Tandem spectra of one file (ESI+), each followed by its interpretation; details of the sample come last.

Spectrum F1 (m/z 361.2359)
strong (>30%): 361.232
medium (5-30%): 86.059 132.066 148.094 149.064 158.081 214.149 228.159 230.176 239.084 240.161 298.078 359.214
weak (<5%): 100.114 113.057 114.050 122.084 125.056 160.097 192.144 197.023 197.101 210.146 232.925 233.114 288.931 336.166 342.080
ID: Small ions: 160.097 C7H14NO3+, 132.066 C5H10NO3+. No formula scored well. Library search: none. Retention 146 s.

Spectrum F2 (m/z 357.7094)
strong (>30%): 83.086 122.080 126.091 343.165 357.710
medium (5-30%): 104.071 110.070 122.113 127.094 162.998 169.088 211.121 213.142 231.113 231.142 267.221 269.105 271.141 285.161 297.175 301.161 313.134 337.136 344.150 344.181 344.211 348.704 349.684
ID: Small ions: 122.080 C4H12NO3+, 104.071 C4H10NO2+, 83.086 C6H11+. No formula scored well. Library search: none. Retention 167 s.

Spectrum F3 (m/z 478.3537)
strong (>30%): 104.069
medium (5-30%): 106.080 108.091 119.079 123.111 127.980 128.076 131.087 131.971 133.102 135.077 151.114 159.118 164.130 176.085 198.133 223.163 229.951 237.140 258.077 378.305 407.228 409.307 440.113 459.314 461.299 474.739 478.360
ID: Likely formula C28H47NO5 ([M+H]+, ion C28H48NO5+). Class: Steroids and steroid derivatives. Estimated probability 0.77. Retention 227 s.
Ranked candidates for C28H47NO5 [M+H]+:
CC(CC(=O)O)NC(=O)CCC(C)C1CCC2C3C(O)CC4CC(O)CCC4(C)C3CCC12C 7%
CCOC(=O)CNC(=O)CCC(C)C1CCC2C3C(O)CC4CC(O)CCC4(C)C3CCC12C 7%
CC(CNC(=O)CCC(C)C1CCC2C3C(O)CC4CC(O)CCC4(C)C3CCC12C)C(=O)O 6%
CCOC(=O)CNC(=O)CCC(C)C1CCC2C3CCC4CC(O)CCC4(C)C3CC(O)C12C 5%
COC(=O)CCNC(=O)CCC(C)C1CCC2C3C(O)CC4CC(O)CCC4(C)C3CCC12C 4%
not listed 71%
Peak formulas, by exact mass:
104.069 C4H10NO2+
133.102 C10H13+
159.118 C12H15+

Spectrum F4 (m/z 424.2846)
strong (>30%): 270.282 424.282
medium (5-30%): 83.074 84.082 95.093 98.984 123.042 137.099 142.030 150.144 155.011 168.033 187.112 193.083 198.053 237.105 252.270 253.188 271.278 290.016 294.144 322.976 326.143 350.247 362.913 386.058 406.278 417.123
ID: Best ion formula, uncertain: C20H43NO6P+. A better scan would help confirm this. Retention 273 s.

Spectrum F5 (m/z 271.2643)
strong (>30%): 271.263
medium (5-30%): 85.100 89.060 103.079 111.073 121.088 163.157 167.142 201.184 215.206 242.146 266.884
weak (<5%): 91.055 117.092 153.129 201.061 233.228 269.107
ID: Best ion formula, uncertain: C17H35O2+. Retention 432 s.

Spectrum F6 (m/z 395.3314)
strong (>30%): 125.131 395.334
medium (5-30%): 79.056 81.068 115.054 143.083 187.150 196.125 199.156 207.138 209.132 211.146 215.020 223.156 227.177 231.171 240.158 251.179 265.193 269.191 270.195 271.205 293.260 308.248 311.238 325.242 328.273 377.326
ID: Small ions: 115.054 C9H7+. No formula scored well. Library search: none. Retention 442 s.

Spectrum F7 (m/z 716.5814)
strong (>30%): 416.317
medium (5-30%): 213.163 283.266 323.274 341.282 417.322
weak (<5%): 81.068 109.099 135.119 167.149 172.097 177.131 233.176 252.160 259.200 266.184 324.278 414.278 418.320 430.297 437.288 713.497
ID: Likely formula C44H77NO6 ([M+H]+, ion C44H78NO6+). Class: Steroids and steroid derivatives. Estimated probability 0.87. Retention 512 s.
Ranked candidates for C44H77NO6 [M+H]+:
CCCCCCC(O)CCCCCCCCCCC(=O)OC1CCC2(C)C(CCC3C2CCC2(C)C(C(C)CCC(=O)NCC(=O)O)CCC32)C1 (in silico) 17%
not listed 83%
Peak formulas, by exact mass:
213.163 C16H21+
323.274 C24H35+
341.282 C24H37O+
416.317 C26H42NO3+

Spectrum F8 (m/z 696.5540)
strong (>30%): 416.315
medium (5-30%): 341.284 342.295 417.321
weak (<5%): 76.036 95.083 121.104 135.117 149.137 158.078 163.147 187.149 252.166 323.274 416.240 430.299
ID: Tentatively CCCCCC=CCC=CCCCCCCCC(=O)OC1CCC2(C)C(CCC3C2CCC2(C)C(C(C)CCC(=O)NCC(=O)O)CCC32)C1 or a related isomer (C44H73NO5, [M+H]+). Class: Steroids and steroid derivatives. Estimated probability 0.68. Retention 567 s.
Ranked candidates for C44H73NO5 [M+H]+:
CCCCCC=CCC=CCCCCCCCC(=O)OC1CCC2(C)C(CCC3C2CCC2(C)C(C(C)CCC(=O)NCC(=O)O)CCC32)C1 68%
not listed 32%
Peak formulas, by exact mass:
341.284 C24H37O+
416.315 C26H42NO3+
417.321 C26H43NO3+•
